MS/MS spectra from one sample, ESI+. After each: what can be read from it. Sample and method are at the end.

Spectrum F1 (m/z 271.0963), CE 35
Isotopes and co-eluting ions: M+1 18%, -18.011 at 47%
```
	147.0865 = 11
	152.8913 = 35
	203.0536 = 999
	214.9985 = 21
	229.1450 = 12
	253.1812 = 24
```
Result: Composition C16H15O4+; not identified further. This scan alone may not settle the call. Some main peaks are unassigned, so the spectrum may be mixed. Retention 5356 s.

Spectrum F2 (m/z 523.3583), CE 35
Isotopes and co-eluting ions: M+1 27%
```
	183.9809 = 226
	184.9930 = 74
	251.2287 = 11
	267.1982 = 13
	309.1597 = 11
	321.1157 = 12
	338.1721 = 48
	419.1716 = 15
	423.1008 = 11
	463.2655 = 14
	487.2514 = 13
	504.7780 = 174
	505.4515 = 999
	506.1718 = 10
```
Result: Best ion formula, uncertain: C26H53NO7P+. What was isolated is the M+1 isotope of that ion. Retention 5361 s.

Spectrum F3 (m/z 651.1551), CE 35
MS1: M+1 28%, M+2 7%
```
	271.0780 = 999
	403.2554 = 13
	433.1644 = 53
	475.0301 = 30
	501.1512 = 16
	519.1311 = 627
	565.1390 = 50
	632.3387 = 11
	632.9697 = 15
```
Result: Composition C29H31O17+; not identified further. This scan alone may not settle the call. Retention 5387 s.

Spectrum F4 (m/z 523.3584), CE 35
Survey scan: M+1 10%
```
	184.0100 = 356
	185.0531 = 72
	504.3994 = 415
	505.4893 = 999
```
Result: Composition C26H53NO7P+; not identified further. What was isolated is the M+1 isotope of that ion. Retention 5392 s.

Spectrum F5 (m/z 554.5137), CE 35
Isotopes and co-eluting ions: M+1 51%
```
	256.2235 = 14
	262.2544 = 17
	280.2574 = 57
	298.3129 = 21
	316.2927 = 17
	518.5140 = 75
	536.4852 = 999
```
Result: Composition C34H68NO4+; not identified further. This scan alone may not settle the call. Retention 5416 s.

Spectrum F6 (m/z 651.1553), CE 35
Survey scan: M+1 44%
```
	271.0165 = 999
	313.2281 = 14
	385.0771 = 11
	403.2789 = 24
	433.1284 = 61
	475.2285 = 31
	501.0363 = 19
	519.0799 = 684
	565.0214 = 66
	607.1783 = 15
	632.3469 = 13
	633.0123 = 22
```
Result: Composition C29H31O17+; not identified further. This scan alone may not settle the call. Retention 5418 s.

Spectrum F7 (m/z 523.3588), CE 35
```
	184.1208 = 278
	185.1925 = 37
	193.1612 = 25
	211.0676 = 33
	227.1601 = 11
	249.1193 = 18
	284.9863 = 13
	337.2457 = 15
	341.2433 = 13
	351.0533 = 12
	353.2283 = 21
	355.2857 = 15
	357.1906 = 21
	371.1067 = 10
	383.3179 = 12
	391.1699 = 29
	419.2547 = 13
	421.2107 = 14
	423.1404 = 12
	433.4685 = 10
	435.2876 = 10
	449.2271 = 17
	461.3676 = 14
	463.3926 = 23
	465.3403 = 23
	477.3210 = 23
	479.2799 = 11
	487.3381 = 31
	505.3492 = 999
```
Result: Best ion formula, uncertain: C26H53NO7P+. What was isolated is the M+1 isotope of that ion. Retention 5425 s.

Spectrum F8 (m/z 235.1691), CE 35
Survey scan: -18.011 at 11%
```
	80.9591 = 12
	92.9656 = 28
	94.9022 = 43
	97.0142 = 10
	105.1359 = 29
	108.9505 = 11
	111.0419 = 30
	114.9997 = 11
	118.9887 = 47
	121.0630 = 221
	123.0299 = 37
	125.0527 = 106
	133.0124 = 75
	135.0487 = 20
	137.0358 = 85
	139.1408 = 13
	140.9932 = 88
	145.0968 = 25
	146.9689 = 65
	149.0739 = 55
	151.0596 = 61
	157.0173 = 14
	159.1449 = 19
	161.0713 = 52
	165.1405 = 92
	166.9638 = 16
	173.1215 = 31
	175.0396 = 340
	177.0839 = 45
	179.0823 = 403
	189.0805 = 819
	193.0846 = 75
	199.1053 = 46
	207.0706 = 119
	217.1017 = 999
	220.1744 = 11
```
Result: Composition C15H23O2+; not identified further. This scan alone may not settle the call. Some main peaks are unassigned, so the spectrum may be mixed. Retention 5438 s.

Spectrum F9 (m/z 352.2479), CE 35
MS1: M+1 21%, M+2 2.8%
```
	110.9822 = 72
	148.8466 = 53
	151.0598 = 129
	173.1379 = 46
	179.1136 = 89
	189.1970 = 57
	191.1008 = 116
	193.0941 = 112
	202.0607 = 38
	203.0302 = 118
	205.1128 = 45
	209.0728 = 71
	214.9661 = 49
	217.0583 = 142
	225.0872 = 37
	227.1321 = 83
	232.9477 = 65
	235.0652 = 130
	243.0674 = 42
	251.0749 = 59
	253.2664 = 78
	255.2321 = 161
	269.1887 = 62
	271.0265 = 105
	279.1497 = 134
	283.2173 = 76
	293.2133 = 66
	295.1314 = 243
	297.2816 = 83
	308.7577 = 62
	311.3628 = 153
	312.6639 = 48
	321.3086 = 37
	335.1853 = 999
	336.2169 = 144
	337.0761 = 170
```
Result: Best ion formula, uncertain: C20H34NO4+. Some main peaks are unassigned, so the spectrum may be mixed. Retention 5438 s.

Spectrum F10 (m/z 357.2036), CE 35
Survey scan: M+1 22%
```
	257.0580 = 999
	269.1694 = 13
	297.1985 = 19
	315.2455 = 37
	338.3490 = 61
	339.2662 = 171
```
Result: Best ion formula, uncertain: C20H30NaO4+. Another ion of the same compound would help confirm this. Some main peaks are unassigned, so the spectrum may be mixed. Retention 5441 s.

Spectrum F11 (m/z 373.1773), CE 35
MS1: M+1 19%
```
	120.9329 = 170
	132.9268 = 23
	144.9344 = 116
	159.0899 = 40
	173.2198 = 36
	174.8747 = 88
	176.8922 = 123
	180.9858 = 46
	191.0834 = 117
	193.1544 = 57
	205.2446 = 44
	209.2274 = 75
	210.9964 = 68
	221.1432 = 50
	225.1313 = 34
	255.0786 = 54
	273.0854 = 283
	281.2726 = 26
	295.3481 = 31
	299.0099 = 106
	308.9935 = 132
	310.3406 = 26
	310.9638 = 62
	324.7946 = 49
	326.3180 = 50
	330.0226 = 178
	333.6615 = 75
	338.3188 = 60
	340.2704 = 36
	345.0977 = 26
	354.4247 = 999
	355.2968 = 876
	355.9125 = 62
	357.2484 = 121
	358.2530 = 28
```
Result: Best ion formula, uncertain: C20H30KO4+. Another ion of the same compound would help confirm this. Some main peaks are unassigned, so the spectrum may be mixed. Retention 5441 s.

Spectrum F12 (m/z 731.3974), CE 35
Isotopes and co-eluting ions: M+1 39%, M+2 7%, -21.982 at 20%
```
	481.2056 = 262
	482.4140 = 19
	491.2827 = 999 C22H44NaO10+
	492.2954 = 32
	569.4330 = 25
```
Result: Best ion formula, uncertain: C38H60NaO12+. Retention 5443 s.

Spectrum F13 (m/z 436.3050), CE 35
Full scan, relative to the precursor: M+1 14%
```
	127.1464 = 30
	145.1545 = 26
	162.8984 = 28
	184.7865 = 46
	198.9978 = 17
	207.0098 = 24
	209.1523 = 32
	215.0730 = 19
	223.7905 = 29
	247.9386 = 21
	248.8970 = 34
	250.2061 = 44
	256.0445 = 27
	272.2145 = 25
	275.0563 = 51
	277.1582 = 38
	290.0553 = 25
	293.0848 = 32
	296.2870 = 128
	305.2204 = 25
	307.0343 = 44
	321.9862 = 25
	351.2386 = 17
	368.3573 = 23
	369.0075 = 19
	371.1946 = 23
	379.2041 = 17
	391.0754 = 53
	392.4585 = 71
	394.7964 = 46
	398.2838 = 21
	401.2728 = 28
	405.3553 = 90
	408.4696 = 19
	418.2948 = 999 C25H40NO4+ loss of H2O
	419.1648 = 213
```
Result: Best ion formula, uncertain: C25H42NO5+. Retention 5448 s.

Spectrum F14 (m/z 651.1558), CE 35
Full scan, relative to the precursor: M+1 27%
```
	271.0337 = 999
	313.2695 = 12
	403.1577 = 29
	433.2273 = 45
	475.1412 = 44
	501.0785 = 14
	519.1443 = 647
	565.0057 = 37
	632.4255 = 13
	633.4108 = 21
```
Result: Composition C29H31O17+; not identified further. This scan alone may not settle the call. Some main peaks are unassigned, so the spectrum may be mixed. Retention 5454 s.

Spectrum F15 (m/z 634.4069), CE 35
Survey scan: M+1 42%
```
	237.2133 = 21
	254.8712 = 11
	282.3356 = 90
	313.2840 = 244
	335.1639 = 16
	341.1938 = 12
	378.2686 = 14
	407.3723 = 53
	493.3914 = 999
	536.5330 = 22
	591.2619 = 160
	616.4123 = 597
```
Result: Best ion formula, uncertain: C32H61NO9P+. Retention 5456 s.

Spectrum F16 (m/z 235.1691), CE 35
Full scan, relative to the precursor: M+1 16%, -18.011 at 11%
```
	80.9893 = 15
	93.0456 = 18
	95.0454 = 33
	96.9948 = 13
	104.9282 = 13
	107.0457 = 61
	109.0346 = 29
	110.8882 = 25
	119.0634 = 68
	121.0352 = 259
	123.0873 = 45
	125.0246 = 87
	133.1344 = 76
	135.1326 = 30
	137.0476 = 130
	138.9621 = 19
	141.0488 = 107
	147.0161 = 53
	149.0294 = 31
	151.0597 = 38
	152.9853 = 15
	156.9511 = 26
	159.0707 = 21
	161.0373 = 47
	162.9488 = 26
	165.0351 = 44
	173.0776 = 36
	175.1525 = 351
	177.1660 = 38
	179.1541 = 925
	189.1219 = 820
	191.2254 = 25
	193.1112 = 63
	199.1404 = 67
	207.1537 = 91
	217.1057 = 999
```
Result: Best ion formula, uncertain: C15H23O2+. The call may need more than this one scan. Some main peaks are unassigned, so the spectrum may be mixed. Retention 5469 s.

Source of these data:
Listed for the study as a whole: Petroselinum crispum, blank sample
Instrument: LTQ-FT (Thermo Fisher Scientific)
Sample: cultivar: Paramount; tissue: shoot; treatment: greenhouse grown, 34S labeled; organism: Petroselinum crispum
Dataset: LC-MS analysis of parsley
